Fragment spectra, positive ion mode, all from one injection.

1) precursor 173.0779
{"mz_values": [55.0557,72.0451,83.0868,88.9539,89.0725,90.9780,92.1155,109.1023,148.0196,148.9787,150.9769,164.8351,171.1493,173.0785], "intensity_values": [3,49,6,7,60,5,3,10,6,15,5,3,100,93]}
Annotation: Best ion formula, uncertain: C6H14NaO4+. Another ion of the same compound would help confirm this. Much of the strong signal is not assigned to this ion. Observed at 456 s.

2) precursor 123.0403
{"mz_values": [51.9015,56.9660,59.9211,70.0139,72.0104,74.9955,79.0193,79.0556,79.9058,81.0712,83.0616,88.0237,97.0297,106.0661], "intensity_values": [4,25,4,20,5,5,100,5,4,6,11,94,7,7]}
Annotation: No annotation. Observed at 460 s.

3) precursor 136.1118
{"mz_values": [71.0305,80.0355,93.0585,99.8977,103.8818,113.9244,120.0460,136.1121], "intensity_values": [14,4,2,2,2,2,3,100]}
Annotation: Best ion formula, uncertain: C9H14N+. Observed at 450 s.

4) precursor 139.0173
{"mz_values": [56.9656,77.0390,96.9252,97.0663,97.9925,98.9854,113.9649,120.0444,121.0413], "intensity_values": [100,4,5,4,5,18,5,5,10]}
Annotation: Reads as calcium adduct ion (CaC4H7N2O+). A better scan would help confirm this. Observed at 456 s.

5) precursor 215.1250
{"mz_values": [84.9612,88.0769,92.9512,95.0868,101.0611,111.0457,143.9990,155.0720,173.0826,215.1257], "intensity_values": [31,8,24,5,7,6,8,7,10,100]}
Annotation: Unknown. Observed at 452 s.

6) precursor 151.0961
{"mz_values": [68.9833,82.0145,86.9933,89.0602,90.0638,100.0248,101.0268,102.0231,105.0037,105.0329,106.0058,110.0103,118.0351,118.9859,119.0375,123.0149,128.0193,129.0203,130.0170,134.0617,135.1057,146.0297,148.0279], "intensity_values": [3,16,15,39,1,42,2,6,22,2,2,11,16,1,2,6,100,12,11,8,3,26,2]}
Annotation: The ion is C6H15O4+. Much of the strong signal is not assigned to this ion. Observed at 451 s.

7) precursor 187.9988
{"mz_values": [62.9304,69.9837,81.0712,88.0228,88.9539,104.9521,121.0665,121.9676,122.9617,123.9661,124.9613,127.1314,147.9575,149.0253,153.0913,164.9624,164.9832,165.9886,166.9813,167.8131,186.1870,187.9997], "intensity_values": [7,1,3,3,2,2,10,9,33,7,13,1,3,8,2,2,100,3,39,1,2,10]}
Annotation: Likely inorganic or metal-containing ion. Observed at 459 s.

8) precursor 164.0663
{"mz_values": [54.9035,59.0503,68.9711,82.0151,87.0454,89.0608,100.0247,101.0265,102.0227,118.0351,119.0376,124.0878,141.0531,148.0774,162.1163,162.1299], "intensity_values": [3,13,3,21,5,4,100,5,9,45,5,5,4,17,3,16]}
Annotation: Reads as magnesium adduct ion (MgC6H10N3O+). Observed at 459 s.

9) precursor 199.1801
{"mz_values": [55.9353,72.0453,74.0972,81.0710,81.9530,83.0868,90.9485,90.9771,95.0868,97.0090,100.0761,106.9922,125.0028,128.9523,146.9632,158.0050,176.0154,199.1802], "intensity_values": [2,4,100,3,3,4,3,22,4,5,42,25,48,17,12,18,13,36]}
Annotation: Likely formula C11H22N2O ([M+H]+, ion C11H23N2O+). Observed at 451 s.

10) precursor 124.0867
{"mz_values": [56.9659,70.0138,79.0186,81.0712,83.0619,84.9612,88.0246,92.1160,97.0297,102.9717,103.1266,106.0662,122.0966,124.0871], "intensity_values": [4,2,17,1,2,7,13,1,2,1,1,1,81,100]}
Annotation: Best ion formula, uncertain: C6H10N3+. Observed at 456 s.

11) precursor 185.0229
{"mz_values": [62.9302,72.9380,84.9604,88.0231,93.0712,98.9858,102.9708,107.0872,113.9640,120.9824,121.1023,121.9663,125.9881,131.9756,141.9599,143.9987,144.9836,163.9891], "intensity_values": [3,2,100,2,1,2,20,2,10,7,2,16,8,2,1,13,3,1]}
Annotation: Reads as calcium adduct ion (CaC6H8N3Na+). Observed at 448 s.

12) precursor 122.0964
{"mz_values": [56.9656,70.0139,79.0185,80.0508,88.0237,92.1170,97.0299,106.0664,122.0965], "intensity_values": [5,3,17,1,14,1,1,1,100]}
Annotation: The ion is C8H12N+. A better scan would help confirm this. Observed at 450 s.

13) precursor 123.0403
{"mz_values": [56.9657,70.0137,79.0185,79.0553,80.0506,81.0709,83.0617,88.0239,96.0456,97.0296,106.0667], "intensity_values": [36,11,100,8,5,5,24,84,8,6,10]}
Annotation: Not annotated. Observed at 450 s.

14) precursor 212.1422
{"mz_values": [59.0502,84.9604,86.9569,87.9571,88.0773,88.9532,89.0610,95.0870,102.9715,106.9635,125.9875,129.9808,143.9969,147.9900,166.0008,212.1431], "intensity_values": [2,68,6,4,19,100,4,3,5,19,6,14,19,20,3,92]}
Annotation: Best ion formula, uncertain: C13H19NNa+. Another ion of the same compound would help confirm this. Much of the strong signal is not assigned to this ion. Observed at 448 s.

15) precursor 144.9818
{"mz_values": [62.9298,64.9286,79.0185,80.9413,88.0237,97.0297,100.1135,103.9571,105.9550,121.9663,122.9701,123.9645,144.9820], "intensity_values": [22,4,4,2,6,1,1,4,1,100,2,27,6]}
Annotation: Likely inorganic or metal-containing ion. Observed at 454 s.

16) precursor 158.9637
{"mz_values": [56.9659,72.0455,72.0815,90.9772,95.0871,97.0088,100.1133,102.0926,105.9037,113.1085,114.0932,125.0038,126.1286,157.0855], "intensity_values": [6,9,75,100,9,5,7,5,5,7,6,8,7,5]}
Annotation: Not annotated. Observed at 453 s.

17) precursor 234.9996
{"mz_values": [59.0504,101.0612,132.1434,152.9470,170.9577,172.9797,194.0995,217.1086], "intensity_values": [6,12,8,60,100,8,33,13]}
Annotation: Fragments with one fitting formula: 59.0504 C3H7O+. Observed at 450 s.

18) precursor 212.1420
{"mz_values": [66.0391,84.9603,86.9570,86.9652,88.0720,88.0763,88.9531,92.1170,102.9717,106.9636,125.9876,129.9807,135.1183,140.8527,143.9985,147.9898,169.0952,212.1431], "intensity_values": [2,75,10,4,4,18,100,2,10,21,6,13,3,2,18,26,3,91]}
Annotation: Best ion formula, uncertain: C13H19NNa+. Another ion of the same compound would help confirm this. Much of the strong signal is not assigned to this ion. Observed at 459 s.

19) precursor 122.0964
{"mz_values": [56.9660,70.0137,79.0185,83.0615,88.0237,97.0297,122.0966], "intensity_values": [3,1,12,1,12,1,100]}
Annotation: The ion is C8H12N+. A better scan would help confirm this. Observed at 461 s.

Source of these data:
Source given for the study: Law enforcement seizures, Powder
Extract: methanol
Material: seized new psychoactive substance powder dissolved in methanol
Study: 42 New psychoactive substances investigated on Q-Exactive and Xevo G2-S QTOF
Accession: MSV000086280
